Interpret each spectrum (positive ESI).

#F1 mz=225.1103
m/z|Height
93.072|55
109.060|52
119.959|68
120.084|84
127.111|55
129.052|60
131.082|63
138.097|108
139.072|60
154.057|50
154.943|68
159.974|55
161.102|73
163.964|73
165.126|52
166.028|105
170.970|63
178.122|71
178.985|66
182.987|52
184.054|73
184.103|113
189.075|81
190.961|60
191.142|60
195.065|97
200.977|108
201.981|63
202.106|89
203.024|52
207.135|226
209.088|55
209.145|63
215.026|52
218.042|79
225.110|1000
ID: The ion is C10H18NaO4+. This ion alone may not settle the call. Retention time: 3.4 min.

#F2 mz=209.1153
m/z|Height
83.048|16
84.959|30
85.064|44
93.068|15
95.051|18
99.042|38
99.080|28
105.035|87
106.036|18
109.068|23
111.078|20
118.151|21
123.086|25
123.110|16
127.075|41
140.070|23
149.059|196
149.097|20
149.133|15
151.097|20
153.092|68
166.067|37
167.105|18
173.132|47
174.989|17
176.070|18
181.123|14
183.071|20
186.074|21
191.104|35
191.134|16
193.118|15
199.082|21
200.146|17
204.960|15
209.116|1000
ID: Best ion formula, uncertain: C10H18NaO3+. This scan alone may not settle the call. Retention time: 3.4 min.

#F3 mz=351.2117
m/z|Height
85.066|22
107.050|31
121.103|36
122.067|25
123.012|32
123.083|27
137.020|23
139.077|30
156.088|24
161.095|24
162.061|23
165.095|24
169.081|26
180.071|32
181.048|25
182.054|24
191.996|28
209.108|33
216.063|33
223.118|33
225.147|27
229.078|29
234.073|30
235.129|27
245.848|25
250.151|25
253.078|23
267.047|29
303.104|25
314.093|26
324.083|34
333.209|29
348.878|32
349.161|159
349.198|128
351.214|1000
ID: Best ion formula, uncertain: C18H32NaO5+. This scan alone may not settle the call. Retention time: 3.6 min.

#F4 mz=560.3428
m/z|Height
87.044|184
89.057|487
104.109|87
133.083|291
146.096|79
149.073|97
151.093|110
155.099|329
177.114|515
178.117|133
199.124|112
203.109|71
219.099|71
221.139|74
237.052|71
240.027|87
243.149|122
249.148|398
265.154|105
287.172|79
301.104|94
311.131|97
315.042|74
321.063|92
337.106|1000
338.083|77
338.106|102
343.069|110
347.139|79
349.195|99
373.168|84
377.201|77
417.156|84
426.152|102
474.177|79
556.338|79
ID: Best ion formula, uncertain: C28H50NO10+. This scan alone may not settle the call. Much of the strong signal is not assigned to this ion. Retention time: 3.4 min.

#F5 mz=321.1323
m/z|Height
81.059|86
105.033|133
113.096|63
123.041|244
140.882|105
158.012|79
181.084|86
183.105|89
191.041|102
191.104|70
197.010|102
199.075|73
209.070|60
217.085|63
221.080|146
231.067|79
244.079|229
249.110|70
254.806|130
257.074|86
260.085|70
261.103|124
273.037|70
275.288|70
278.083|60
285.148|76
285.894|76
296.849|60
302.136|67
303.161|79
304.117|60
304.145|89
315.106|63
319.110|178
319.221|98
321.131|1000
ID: Best ion formula, uncertain: C15H22NaO6+. This scan alone may not settle the call. Retention time: 3.4 min.

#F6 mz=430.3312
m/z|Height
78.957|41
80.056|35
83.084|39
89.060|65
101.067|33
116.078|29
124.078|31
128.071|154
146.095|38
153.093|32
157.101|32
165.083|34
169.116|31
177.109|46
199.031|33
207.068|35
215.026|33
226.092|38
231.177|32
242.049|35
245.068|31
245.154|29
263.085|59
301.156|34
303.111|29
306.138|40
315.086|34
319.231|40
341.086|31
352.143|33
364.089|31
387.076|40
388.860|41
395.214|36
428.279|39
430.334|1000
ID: Best ion formula, uncertain: C27H44NO3+. Retention time: 3.5 min.

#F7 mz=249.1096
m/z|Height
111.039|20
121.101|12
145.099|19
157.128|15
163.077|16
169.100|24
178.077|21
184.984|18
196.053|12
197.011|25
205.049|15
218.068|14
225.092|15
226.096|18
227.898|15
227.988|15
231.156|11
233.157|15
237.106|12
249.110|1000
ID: Best ion formula, uncertain: C12H18NaO4+. This scan alone may not settle the call. Retention time: 3.5 min.

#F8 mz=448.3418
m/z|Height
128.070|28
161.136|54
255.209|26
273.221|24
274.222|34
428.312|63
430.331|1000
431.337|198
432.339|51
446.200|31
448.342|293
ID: The ion is C27H46NO4+. This scan alone may not settle the call. Retention time: 3.4 min.
Annotated peaks: 448.342 C27H46NO4+ precursor; 430.331 C27H44NO3+ (loss of H2O)

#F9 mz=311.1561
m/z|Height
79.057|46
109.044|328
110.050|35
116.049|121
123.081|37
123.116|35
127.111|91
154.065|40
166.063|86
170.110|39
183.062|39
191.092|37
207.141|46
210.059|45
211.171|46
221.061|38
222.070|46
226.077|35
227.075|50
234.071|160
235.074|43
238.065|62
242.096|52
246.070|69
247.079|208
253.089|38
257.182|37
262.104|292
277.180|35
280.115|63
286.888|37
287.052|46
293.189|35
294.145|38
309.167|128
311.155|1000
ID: [M+H]+ of C19H19FN2O; best candidate, uncertain: N-desmethyl-citalopram, CNCCCC1(c2ccc(F)cc2)OCc2cc(C#N)ccc21. Retention time: 3.5 min.

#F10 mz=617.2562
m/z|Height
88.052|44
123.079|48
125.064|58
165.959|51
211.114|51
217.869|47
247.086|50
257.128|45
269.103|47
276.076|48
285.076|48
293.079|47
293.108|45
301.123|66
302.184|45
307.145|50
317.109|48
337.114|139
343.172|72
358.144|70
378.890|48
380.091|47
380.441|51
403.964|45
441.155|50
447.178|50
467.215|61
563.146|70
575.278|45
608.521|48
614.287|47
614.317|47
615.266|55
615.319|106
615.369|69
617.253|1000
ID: Best ion formula, uncertain: C30H42NaO12+. This scan alone may not settle the call. Retention time: 3.4 min.

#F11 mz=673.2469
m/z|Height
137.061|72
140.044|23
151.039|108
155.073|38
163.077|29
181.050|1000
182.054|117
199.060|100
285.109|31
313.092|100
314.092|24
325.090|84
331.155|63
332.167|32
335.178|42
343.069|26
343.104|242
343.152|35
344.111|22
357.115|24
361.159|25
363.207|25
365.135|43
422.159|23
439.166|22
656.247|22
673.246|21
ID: C34H41O14+; most likely C34H40O14 as [M+H]+. No structure assigned. Retention time: 3.4 min.
Annotated peaks: 673.246 C34H41O14+ precursor; 343.104 C15H19O9+; 335.178 C26H23+; 331.155 C19H23O5+; 325.090 C15H17O8+; 313.092 C14H17O8+; 199.060 C9H11O5+; 181.050 C9H9O4+; 151.039 C8H7O3+

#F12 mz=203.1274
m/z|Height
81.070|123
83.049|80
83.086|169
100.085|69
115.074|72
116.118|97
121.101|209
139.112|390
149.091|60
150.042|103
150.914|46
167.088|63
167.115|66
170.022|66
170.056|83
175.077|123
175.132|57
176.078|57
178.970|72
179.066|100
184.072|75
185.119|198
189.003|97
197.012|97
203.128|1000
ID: C10H19O4+; most likely C10H18O4 as [M+H]+. No structure assigned. Retention time: 3.4 min.

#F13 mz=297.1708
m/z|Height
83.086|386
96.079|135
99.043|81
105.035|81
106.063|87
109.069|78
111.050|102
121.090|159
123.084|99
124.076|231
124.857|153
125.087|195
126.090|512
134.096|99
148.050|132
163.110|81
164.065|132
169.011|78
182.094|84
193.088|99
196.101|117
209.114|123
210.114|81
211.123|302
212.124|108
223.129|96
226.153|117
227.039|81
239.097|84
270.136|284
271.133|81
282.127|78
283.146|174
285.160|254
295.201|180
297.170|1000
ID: Low-mass fragments fit 134.096 C9H12N+, 124.076 C7H10NO+, 83.086 C6H11+. Retention time: 3.5 min.

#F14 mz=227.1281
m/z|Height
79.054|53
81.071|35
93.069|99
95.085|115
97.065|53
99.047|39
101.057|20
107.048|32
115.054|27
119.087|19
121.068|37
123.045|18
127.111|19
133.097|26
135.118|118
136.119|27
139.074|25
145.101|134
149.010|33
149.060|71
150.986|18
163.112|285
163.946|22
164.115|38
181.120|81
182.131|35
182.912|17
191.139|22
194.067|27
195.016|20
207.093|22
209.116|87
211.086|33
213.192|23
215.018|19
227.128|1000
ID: C12H19O4+; most likely C12H18O4 as [M+H]+. No structure assigned. This scan alone may not settle the call. Retention time: 3.5 min.
Annotated peaks: 227.128 C12H19O4+ precursor; 163.112 C11H15O+ (loss of CH2O2 + H2O); 149.060 C9H9O2+ (loss of C3H10O2); 145.101 C11H13+ (loss of CH6O4); 139.074 C8H11O2+ (loss of C4H8O2); 127.111 C8H15O+; 123.045 C7H7O2+; 115.054 C9H7+; 97.065 C6H9O+; 95.085 C7H11+; 81.071 C6H9+; 79.054 C6H7+

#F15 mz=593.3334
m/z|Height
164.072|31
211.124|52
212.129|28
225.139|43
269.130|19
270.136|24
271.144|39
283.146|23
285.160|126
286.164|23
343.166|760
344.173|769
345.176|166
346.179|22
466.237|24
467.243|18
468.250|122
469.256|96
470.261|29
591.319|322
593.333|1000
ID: C33H45N4O6+; most likely C33H44N4O6 as [M+H]+. No structure assigned. Class: Tetrapyrroles and derivatives. Retention time: 3.5 min.
Ranked candidates for C33H44N4O6 [M+H]+: CCC1=C(C)C(=O)NC1CC1=NC(=Cc2[nH]c(CC3NC(=O)C(CC)C3C)c(C)c2CCC(=O)O)C(CCC(=O)O)=C1C (in silico), p=0.12; CCC=C(C)C(Cc1[nH]c(C=C2N=C(CC3NC(=O)C(C)=C3CC)C(C)=C2CCC(=O)O)c(CCC(=O)O)c1C)NC=O, p=0.04; none of these, p=0.84
Annotated peaks: 593.333 C33H45N4O6+ precursor; 469.256 C28H37O6+; 468.250 C26H34N3O5+; 344.173 C19H24N2O4+•; 343.166 C19H23N2O4+; 285.160 C17H21N2O2+; 271.144 C16H19N2O2+; 225.139 C15H17N2+; 211.124 C14H15N2+

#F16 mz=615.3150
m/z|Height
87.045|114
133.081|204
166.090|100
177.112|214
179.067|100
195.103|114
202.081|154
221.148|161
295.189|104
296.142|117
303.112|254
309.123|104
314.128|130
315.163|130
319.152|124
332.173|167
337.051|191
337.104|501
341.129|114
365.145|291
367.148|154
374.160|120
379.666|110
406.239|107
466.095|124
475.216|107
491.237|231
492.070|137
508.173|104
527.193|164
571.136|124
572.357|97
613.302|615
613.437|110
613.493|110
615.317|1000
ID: C33H44N4NaO6+; most likely C33H44N4O6 as [M+Na]+. No structure assigned. This scan alone may not settle the call. Retention time: 3.5 min.
Ranked candidates for C33H44N4O6 [M+Na]+: Urobilinogen, CCC1=C(C)C(Cc2[nH]c(Cc3[nH]c(CC4NC(=O)C(C)=C4CC)c(C)c3CCC(=O)O)c(CCC(=O)O)c2C)NC1=O, p=0.34; none of these, p=0.66
Annotated peaks: 615.317 C33H44N4NaO6+ precursor; 491.237 C26H34N3NaO5+•; 406.239 C26H32NO3+; 374.160 C20H24NO6+; 367.148 C18H22N3NaO4+•; 341.129 C22H17N2O2+; 332.173 C19H23N3NaO+; 315.163 C11H24N4NaO5+; 195.103 C14H13N+•; 179.067 C8H12NaO3+; 87.045 C4H7O2+

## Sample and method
Species: Homo sapiens
Acquired on: maXis
This injection: material: feces
Data set: Danone fermentation study
MassIVE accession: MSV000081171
